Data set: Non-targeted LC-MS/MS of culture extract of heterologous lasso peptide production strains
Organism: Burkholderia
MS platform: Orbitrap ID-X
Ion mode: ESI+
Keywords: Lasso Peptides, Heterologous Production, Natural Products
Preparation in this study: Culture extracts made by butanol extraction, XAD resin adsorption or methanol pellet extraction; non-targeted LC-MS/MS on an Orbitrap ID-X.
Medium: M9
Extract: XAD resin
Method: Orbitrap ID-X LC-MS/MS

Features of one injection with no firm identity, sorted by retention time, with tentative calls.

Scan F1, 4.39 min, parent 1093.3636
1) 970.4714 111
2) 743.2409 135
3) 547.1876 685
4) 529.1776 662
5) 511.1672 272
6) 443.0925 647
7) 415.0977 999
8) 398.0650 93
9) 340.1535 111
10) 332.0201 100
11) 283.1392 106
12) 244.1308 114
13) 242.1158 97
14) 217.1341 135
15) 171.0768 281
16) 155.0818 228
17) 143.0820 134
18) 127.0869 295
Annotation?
Possibly a dimer of the ion at 547.1876. By mass alone: 171.0768 C7H11N2O3+, 155.0818 C7H11N2O2+, 143.0820 C6H11N2O2+, 127.0869 C6H11N2O+. No formula scored well. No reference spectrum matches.

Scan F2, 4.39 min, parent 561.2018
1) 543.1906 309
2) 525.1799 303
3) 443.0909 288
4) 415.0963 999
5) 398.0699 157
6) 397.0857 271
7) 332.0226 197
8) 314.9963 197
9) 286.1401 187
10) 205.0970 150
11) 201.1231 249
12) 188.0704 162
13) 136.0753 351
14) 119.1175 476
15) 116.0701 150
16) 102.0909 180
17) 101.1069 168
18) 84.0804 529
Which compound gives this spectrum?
Losses from the precursor: H2O to 543.1906, 2 H2O to 525.1799. By mass alone: 136.0753 C8H10NO+, 119.1175 C5H15N2O+, 116.0701 C5H10NO2+, 102.0909 C5H12NO+, 101.1069 C5H13N2+, 84.0804 C5H10N+. Tentative formulas, best first: C24H27F2N8O6+ 0.47; C27H26FN8O5+ 0.47. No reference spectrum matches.

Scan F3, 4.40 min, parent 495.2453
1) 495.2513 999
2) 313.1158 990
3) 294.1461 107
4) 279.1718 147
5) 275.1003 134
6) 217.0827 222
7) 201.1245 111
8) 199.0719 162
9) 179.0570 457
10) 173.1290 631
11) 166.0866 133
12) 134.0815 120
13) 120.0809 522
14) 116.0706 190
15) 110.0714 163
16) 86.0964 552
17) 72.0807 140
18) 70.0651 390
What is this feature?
By mass alone: 173.1290 C8H17N2O2+, 166.0866 C9H12NO2+, 134.0815 C5H12NO3+, 120.0809 C8H10N+, 116.0706 C5H10NO2+, 110.0714 C5H8N3+, 86.0964 C5H12N+, 72.0807 C4H10N+, 70.0651 C4H8N+. No formula scored well. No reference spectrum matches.

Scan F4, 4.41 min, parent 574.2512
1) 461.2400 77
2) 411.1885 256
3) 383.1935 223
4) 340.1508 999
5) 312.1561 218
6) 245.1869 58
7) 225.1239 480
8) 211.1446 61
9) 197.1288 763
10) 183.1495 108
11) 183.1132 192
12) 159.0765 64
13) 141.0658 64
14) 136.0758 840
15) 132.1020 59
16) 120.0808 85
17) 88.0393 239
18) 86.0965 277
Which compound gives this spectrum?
By mass alone: 159.0765 C6H11N2O3+, 141.0658 C6H9N2O2+, 136.0758 C8H10NO+, 132.1020 C6H14NO2+, 120.0808 C8H10N+, 88.0393 C3H6NO2+, 86.0965 C5H12N+. Tentative formulas, best first: C27H36N5O9+ 0.08. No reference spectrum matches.

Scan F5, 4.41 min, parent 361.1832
1) 361.1828 999 C13H25N6O6+ (precursor)
2) 303.1780 270 C11H23N6O4+
3) 289.1621 157 C10H21N6O4+
4) 245.1358 38 C8H17N6O3+
5) 243.1236 8
6) 120.0803 44 C8H10N+
7) 116.0703 22 C5H10NO2+
8) 110.9367 8
9) 90.1053 8
10) 86.0961 33 C5H12N+
11) 84.0805 9
12) 72.0804 10
13) 70.0647 84 C4H8N+
14) 61.0911 8
Best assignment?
Ion formula probably C13H25N6O6+. This spectrum alone may not be enough to confirm it. Confidence 0.70.
Candidates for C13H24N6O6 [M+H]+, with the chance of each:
- Arg-Gly-Glu, NC(N)=NCCCC(N)C(=O)NCC(=O)NC(CCC(=O)O)C(=O)O (31%)
- something else (69%)

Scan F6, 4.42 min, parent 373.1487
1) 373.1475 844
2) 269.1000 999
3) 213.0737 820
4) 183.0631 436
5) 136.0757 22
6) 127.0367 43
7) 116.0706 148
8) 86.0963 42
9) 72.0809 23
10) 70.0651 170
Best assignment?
By mass alone: 116.0706 C5H10NO2+, 70.0651 C4H8N+. No formula scored well. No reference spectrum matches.

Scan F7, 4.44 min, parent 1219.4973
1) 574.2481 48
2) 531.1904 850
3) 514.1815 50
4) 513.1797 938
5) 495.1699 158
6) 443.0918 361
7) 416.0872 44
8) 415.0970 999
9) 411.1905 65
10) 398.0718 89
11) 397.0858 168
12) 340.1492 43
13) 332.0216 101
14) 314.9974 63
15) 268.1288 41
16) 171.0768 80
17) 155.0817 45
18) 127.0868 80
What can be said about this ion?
By mass alone: 171.0768 C7H11N2O3+, 127.0868 C6H11N2O+. No formula scored well. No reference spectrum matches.

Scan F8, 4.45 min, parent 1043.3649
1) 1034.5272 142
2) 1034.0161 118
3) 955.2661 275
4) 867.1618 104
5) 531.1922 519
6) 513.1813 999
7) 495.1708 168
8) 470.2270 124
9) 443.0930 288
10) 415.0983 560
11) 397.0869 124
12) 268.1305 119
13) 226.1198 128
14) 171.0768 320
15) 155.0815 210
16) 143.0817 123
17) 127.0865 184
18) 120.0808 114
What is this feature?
By mass alone: 171.0768 C7H11N2O3+, 155.0815 C7H11N2O2+, 143.0817 C6H11N2O2+, 127.0865 C6H11N2O+, 120.0808 C8H10N+. No formula scored well. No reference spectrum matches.

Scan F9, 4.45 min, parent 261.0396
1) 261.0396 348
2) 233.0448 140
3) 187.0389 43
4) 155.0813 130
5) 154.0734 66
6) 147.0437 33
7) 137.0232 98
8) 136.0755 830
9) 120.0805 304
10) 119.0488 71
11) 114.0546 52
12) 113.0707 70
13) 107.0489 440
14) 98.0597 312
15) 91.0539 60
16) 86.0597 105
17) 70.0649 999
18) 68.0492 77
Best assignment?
Losses from the precursor: CO to 233.0448. By mass alone: 119.0488 C8H7O+, 114.0546 C5H8NO2+, 113.0707 C5H9N2O+, 107.0489 C7H7O+, 98.0597 C5H8NO+, 91.0539 C7H7+, 86.0597 C4H8NO+, 70.0649 C4H8N+, 68.0492 C4H6N+. No formula scored well. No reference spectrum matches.

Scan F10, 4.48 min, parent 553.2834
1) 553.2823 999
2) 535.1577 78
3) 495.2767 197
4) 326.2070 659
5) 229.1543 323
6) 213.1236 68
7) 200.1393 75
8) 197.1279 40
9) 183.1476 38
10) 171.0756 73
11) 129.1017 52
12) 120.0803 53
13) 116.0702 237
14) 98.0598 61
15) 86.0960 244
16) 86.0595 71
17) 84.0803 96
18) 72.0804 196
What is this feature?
By mass alone: 120.0803 C8H10N+, 116.0702 C5H10NO2+, 98.0598 C5H8NO+, 86.0960 C5H12N+, 86.0595 C4H8NO+, 84.0803 C5H10N+, 72.0804 C4H10N+. No formula scored well. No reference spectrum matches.

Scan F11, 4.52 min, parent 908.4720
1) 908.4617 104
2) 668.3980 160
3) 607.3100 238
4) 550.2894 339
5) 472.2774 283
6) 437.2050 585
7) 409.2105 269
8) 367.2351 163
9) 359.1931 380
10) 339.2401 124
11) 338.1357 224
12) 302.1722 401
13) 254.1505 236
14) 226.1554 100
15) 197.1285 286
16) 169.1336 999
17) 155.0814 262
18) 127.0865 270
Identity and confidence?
By mass alone: 169.1336 C9H17N2O+, 155.0814 C7H11N2O2+, 127.0865 C6H11N2O+. No formula scored well. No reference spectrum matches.

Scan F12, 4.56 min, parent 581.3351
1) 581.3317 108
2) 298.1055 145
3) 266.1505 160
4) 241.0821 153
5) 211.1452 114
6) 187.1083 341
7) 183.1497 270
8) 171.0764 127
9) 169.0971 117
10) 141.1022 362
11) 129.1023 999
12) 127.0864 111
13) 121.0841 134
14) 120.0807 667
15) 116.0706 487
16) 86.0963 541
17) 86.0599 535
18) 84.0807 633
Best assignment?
By mass alone: 171.0764 C7H11N2O3+, 169.0971 C8H13N2O2+, 141.1022 C7H13N2O+, 129.1023 C6H13N2O+, 127.0864 C6H11N2O+, 120.0807 C8H10N+, 116.0706 C5H10NO2+, 86.0963 C5H12N+, 86.0599 C4H8NO+, 84.0807 C5H10N+. Tentative formulas, best first: C30H50N2O7P+ 0.12. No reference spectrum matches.

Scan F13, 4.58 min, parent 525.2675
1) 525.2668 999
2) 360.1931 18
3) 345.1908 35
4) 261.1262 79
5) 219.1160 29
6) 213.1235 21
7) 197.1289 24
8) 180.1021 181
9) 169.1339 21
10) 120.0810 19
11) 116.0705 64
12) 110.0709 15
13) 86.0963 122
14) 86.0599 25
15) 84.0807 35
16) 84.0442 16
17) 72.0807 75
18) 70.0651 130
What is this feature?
By mass alone: 169.1339 C9H17N2O+, 120.0810 C8H10N+, 116.0705 C5H10NO2+, 110.0709 C5H8N3+, 86.0963 C5H12N+, 86.0599 C4H8NO+, 84.0807 C5H10N+, 84.0442 C4H6NO+, 72.0807 C4H10N+, 70.0651 C4H8N+. Tentative formulas, best first: C23H37N6O8+ 0.21. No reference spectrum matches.

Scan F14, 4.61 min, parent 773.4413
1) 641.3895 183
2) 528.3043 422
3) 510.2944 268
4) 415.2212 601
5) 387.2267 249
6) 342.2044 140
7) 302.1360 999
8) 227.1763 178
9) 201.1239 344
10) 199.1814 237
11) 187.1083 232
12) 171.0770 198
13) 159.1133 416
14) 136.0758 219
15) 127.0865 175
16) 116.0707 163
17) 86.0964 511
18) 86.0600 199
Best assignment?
By mass alone: 171.0770 C7H11N2O3+, 159.1133 C7H15N2O2+, 136.0758 C8H10NO+, 127.0865 C6H11N2O+, 116.0707 C5H10NO2+, 86.0964 C5H12N+, 86.0600 C4H8NO+. No formula scored well. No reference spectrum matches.

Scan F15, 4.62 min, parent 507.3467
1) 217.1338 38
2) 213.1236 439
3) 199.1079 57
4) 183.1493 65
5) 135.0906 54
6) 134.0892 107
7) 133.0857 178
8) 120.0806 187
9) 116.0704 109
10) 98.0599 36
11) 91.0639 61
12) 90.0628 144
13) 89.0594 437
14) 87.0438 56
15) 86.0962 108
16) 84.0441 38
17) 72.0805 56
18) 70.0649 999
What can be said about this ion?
By mass alone: 120.0806 C8H10N+, 116.0704 C5H10NO2+, 89.0594 C4H9O2+, 87.0438 C4H7O2+, 86.0962 C5H12N+, 72.0805 C4H10N+, 70.0649 C4H8N+. Tentative formulas, best first: C25H51N2O6S+ 0.24. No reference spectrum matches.

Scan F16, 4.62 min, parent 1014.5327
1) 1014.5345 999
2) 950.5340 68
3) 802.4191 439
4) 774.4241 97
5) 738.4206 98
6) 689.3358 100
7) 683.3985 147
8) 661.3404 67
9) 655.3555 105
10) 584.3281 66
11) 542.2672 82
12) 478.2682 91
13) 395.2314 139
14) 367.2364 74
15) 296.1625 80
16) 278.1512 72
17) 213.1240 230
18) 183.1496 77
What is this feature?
No formula scored well. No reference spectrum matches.

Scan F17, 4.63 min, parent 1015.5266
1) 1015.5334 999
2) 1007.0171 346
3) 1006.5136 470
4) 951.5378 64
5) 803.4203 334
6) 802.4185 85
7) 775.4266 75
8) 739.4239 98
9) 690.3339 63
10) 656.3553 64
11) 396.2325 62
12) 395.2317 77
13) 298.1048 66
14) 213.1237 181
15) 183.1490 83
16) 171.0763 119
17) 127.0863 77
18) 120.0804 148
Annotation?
By mass alone: 171.0763 C7H11N2O3+, 127.0863 C6H11N2O+, 120.0804 C8H10N+. No formula scored well. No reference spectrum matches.

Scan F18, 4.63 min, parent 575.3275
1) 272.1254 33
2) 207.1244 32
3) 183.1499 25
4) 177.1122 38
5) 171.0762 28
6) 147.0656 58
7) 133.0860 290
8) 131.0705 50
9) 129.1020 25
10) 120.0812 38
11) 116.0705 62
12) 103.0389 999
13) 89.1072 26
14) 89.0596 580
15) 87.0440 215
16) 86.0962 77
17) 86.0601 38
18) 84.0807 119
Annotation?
By mass alone: 147.0656 C6H11O4+, 116.0705 C5H10NO2+, 103.0389 C4H7O3+, 89.0596 C4H9O2+, 87.0440 C4H7O2+, 86.0962 C5H12N+, 84.0807 C5H10N+. No formula scored well. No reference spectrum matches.

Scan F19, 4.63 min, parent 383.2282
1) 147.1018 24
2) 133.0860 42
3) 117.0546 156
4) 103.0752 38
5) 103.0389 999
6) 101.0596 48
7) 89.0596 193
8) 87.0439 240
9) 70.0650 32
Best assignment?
Tentative formulas, best first: C17H35O9+ 0.89. Top candidate: [M+H]+ of C17H34O9. Assuming C17H35O9+: main product ions: 117.0546 C5H9O3+, 103.0389 C4H7O3+, 101.0596 C5H9O2+, 89.0596 C4H9O2+, 87.0439 C4H7O2+. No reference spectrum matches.

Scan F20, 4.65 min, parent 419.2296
1) 301.1549 124 C17H21N2O3+
2) 288.1346 399 C15H18N3O3+
3) 260.1393 999 C14H18N3O2+
4) 197.1075 61 C13H13N2+
5) 187.0866 627 C11H11N2O+
6) 170.0603 62 C11H8NO+
7) 159.0917 375 C10H11N2+
8) 158.0839 52
9) 144.0809 74 C10H10N+
10) 132.0808 651 C9H10N+
11) 130.0652 142 C9H8N+
12) 129.0658 740 C5H9N2O2+
13) 101.0710 72 C4H9N2O+
14) 86.0964 94 C5H12N+
15) 85.0396 397 C3H5N2O+
16) 84.0444 92 C4H6NO+
17) 74.0600 279 C3H8NO+
18) 70.0651 83 C4H8N+
Annotation?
Tentatively CCC(C)C(NC(=O)C(Cc1c[nH]c2ccccc12)NC(=O)C(N)C(C)O)C(=O)O or a related isomer (C21H30N4O5, [M+H]+). Confidence 0.52.

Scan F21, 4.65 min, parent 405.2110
1) 405.2099 999 C18H30N4NaO5+ (precursor)
2) 347.2041 356
3) 333.1888 45 C15H26N4NaO3+
4) 274.1194 58
5) 258.0619 39
6) 257.0924 49
7) 246.1241 105 C13H16N3O2+
8) 228.1136 29
9) 219.1343 29 C9H19N2O4+
10) 187.0867 80 C11H11N2O+
11) 170.0602 101 C11H8NO+
12) 159.0918 538 C10H11N2+
13) 156.0809 46 C11H10N+
14) 132.0808 153 C9H10N+
15) 130.0652 194 C9H8N+
16) 115.0501 57 C4H7N2O2+
17) 86.0964 49 C5H12N+
18) 70.0651 57 C4H8N+
What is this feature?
Ion formula probably C18H30N4NaO5+. This ion alone may not settle the call. Confidence 0.69.

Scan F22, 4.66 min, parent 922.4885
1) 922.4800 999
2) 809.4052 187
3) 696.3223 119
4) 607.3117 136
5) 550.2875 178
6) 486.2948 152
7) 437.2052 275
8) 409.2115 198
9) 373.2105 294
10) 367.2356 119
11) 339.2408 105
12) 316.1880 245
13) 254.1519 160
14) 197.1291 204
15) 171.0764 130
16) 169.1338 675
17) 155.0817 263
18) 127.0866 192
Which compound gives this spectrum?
By mass alone: 171.0764 C7H11N2O3+, 169.1338 C9H17N2O+, 155.0817 C7H11N2O2+, 127.0866 C6H11N2O+. No formula scored well. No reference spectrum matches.

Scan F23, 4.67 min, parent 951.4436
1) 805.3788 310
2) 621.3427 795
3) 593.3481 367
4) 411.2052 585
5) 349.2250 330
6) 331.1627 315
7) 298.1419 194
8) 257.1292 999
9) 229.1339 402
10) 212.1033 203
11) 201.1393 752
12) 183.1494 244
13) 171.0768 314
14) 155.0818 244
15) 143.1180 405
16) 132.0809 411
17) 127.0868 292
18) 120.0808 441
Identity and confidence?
By mass alone: 171.0768 C7H11N2O3+, 155.0818 C7H11N2O2+, 143.1180 C7H15N2O+, 132.0809 C9H10N+, 127.0868 C6H11N2O+, 120.0808 C8H10N+. No formula scored well. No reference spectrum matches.

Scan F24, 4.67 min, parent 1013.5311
1) 1013.5284 999 C46H74N10NaO14+ (precursor)
2) 914.4628 174 C43H64N9O13+
3) 682.3926 831
4) 654.3983 182
5) 583.3249 515
6) 554.3346 162
7) 486.2712 119
8) 472.2920 117
9) 455.2655 305
10) 427.2714 152
11) 358.2125 129 C20H28N3O3+
12) 342.1813 244 C19H24N3O3+
13) 332.1454 109 C13H22N3O7+
14) 245.1286 225 C14H17N2O2+
15) 217.1335 178 C13H17N2O+
16) 197.1282 113 C10H17N2O2+
17) 169.1334 156 C9H17N2O+
18) 120.0804 152 C8H10N+
Identity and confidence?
Ion formula probably C46H74N10NaO14+. This ion alone may not settle the call. Confidence 0.59.

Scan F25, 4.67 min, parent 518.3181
1) 235.1183 22
2) 177.1125 21
3) 163.0968 23
4) 148.0687 25
5) 147.0653 79 C6H11O4+
6) 134.0894 50
7) 133.0860 127
8) 131.0703 28
9) 117.0546 24
10) 104.0423 204
11) 103.0752 27
12) 103.0389 999 C4H7O3+
13) 90.0630 45
14) 89.0596 248 C4H9O2+
15) 88.0473 25
16) 87.0439 123 C4H7O2+
17) 70.0650 33
Which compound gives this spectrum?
Ion C22H48NO12+, likely [M+NH4]+ of C22H44O12; structure open. Confidence 0.89.
Candidates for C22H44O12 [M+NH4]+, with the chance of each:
- CCOC(=O)COCCOCCOCCOCCOCCOCCOCCOCCOCCO (in silico) (20%)
- COC(=O)CCOCCOCCOCCOCCOCCOCCOCCOCCOCCO (3%)
- something else (77%)
